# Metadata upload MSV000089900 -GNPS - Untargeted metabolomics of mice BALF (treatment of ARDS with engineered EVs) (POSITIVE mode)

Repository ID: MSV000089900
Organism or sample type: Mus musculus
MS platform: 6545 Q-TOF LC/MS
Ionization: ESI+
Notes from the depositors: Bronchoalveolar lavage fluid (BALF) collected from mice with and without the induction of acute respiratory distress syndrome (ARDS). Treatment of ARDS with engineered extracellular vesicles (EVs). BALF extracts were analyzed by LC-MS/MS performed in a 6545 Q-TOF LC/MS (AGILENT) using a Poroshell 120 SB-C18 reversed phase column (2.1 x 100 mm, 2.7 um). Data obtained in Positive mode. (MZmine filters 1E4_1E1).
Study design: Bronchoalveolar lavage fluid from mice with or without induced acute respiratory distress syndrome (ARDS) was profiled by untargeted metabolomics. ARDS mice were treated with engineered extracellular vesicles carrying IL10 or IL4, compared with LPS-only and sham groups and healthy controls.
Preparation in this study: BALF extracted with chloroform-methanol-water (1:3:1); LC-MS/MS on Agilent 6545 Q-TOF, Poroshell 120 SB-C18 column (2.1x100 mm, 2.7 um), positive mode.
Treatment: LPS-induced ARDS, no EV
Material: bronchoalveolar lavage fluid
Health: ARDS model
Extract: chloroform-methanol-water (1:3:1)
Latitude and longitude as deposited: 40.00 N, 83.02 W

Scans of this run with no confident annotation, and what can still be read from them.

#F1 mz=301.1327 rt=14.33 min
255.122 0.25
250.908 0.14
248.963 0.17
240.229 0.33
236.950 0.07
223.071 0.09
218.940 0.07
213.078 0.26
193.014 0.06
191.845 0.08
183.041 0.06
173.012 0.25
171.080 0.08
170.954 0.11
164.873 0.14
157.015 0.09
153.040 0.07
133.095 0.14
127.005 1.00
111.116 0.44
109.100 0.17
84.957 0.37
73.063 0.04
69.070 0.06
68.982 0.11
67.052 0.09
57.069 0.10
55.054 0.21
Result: Unassigned.

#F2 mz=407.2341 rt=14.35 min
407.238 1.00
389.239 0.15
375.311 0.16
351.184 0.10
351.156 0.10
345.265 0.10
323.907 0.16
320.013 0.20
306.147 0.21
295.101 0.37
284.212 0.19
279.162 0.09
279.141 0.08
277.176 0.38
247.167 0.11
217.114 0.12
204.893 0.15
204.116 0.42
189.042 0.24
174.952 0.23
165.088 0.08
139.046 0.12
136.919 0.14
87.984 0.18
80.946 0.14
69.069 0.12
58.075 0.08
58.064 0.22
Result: Unassigned.

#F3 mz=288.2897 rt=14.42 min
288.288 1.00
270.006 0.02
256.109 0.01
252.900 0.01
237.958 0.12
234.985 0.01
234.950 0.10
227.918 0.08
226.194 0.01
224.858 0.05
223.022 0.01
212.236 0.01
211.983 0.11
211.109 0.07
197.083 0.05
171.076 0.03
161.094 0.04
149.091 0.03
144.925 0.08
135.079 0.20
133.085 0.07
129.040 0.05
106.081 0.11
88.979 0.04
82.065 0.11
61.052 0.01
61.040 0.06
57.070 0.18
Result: Tentative composition C17H38NO2+.

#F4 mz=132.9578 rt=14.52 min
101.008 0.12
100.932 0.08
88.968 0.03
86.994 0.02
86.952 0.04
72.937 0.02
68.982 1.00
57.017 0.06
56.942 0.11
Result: Reads as inorganic or metal-containing ion. Confidence 0.80.

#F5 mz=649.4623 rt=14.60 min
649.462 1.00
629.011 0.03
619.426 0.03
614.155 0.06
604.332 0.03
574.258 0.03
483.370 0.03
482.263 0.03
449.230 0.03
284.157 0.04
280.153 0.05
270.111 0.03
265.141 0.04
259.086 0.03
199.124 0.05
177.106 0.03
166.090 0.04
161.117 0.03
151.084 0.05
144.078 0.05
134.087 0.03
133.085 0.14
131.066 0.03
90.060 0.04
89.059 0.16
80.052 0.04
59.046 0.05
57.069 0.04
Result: No annotation.

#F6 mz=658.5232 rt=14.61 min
498.387 0.08
497.382 1.00 <C29H53O6+>
133.087 0.04
127.109 0.05 <C8H15O+>
99.117 0.13 <C7H15+>
89.057 0.03
87.045 0.02
57.069 0.54 <C4H9+>
Result: C37H72NO8+; most likely C37H68O8 as [M+NH4]+. No structure assigned. Confidence 0.89.
Structure candidates for C37H68O8 [M+NH4]+, most likely first: CCCCC(CC)C(=O)OCC(COC(=O)C(CC)CCCC)(COC(=O)C(CC)CCCC)COC(=O)C(CC)CCCC, p=43%; CCCC(CCC)C(=O)OCC(COC(=O)C(CCC)CCC)(COC(=O)C(CCC)CCC)COC(=O)C(CCC)CCC, p=13%; CC(C)C(C(=O)OCC(COC(=O)C(C(C)C)C(C)C)(COC(=O)C(C(C)C)C(C)C)COC(=O)C(C(C)C)C(C)C)C(C)C, p=5%; [3-octanoyloxy-2,2-bis(octanoyloxymethyl)propyl] octanoate, CCCCCCCC(=O)OCC(COC(=O)CCCCCCC)(COC(=O)CCCCCCC)COC(=O)CCCCCCC, p=4%; something else, p=35%

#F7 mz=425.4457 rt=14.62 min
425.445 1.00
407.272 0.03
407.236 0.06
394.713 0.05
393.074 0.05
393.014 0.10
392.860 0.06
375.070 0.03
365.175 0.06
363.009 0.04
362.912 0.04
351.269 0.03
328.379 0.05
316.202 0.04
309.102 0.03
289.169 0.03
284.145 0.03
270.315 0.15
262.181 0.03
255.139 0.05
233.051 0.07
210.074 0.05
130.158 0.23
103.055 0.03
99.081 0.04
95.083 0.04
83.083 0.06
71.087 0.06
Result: No confident match or formula.

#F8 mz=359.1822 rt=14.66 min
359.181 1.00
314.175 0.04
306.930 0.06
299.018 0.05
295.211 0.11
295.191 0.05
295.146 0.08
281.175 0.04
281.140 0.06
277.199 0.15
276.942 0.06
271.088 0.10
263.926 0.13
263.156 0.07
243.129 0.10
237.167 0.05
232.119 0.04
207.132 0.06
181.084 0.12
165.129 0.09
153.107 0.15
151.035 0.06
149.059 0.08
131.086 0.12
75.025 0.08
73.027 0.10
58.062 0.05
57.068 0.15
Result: Unassigned.

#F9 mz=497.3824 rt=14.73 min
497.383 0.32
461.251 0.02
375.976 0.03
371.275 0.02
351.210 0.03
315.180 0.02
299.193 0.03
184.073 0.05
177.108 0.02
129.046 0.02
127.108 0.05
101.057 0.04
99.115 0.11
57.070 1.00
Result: Not annotated.

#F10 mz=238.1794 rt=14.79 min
238.180 0.93 <C14H24NO2+ (precursor)>
221.153 1.00 <C14H21O2+>
220.042 0.02
175.925 0.05
165.088 0.03
160.940 0.04
151.072 0.10
59.048 0.05 <C3H7O+>
57.070 0.09 <C4H9+>
Result: Tentative composition C14H24NO2+. Confidence 0.90.

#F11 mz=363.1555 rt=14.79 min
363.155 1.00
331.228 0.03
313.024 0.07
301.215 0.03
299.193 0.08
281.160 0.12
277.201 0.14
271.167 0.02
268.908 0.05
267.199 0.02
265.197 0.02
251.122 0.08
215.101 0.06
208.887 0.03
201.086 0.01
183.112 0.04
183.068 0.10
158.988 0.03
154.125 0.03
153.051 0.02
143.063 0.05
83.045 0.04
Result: Composition C21H24NaO4+; not identified further. Another ion of the same compound would help confirm this.

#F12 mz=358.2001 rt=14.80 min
326.163 0.04
312.183 0.05
311.128 0.02
310.067 0.02
308.868 0.02
293.173 0.04
292.947 0.02
289.964 0.04
281.153 0.04
280.183 0.04
280.157 0.11
271.043 0.03
266.246 0.03
257.053 0.03
221.106 0.03
208.964 0.08
191.106 1.00 <C12H15O2+>
183.138 0.05 <C11H19O2+>
178.125 0.03
161.097 0.15 <C11H13O+>
147.040 0.03
135.080 0.13 <C9H11O+>
125.061 0.06
100.114 0.03
93.067 0.03
87.054 0.03
Result: [M+NH4]+ of C21H24O4; best candidate, uncertain: Bisphenol A diglycidyl ether, CC(C)(c1ccc(OCC2CO2)cc1)c1ccc(OCC2CO2)cc1. Class: Benzene and substituted derivatives. Confidence 0.68.
Structure candidates for C21H24O4 [M+NH4]+, most likely first: Bisphenol A diglycidyl ether, CC(C)(c1ccc(OCC2CO2)cc1)c1ccc(OCC2CO2)cc1, p=68%; CC(C)(c1ccc(OCC2CO2)cc1)c1ccc(OC2COC2)cc1, p=4%; CC1(Oc2ccc(C(C)(C)c3ccc(OC4(C)CO4)cc3)cc2)CO1, p=3%; something else, p=25%

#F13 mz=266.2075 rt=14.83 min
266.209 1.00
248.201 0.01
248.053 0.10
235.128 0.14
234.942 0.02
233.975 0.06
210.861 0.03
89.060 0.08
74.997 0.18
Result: Tentative composition C14H29NNaO2+. Another ion of the same compound would help confirm this.

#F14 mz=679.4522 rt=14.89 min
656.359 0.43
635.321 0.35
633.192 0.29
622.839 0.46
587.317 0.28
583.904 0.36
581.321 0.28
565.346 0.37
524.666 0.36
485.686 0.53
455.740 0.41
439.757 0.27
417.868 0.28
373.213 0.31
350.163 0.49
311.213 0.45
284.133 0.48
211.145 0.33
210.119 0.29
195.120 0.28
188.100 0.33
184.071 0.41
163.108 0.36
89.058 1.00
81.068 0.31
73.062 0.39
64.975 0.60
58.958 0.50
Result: Unassigned.

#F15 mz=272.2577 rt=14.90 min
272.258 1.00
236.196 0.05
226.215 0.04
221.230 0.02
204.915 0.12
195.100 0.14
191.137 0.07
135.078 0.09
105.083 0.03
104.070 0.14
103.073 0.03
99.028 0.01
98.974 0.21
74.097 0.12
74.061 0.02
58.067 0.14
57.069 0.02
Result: Composition C16H34NO2+; not identified further. This scan alone may not settle the call.

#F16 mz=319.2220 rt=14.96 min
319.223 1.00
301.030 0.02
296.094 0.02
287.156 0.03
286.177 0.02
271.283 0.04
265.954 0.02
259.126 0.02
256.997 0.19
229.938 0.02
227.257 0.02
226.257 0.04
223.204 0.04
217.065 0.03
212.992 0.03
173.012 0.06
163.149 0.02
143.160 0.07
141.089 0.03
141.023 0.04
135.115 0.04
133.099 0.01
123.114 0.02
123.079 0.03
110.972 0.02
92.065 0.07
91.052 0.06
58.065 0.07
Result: Tentative composition C18H32NaO3+. Another ion of the same compound would help confirm this.

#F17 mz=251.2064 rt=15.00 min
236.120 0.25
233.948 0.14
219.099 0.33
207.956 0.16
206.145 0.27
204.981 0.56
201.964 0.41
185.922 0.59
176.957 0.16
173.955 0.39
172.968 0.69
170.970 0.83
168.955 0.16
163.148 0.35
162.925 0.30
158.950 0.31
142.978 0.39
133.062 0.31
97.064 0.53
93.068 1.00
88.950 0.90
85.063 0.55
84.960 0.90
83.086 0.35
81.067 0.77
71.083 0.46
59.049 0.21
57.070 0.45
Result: Not annotated.

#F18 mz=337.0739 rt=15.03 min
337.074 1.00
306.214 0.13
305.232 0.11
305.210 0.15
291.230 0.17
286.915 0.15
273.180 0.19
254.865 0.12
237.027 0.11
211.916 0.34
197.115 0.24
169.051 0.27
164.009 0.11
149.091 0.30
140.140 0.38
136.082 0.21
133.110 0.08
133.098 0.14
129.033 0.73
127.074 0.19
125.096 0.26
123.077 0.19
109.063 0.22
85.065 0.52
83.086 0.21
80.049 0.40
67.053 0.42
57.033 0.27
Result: Unknown.

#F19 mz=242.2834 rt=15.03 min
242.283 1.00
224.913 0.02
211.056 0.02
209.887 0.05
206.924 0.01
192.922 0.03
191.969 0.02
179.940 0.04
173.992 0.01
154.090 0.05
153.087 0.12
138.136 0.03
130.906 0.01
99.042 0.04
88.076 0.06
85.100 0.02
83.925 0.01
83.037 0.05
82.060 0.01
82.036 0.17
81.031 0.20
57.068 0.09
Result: Tentative composition C16H36N+. This scan alone may not settle the call.
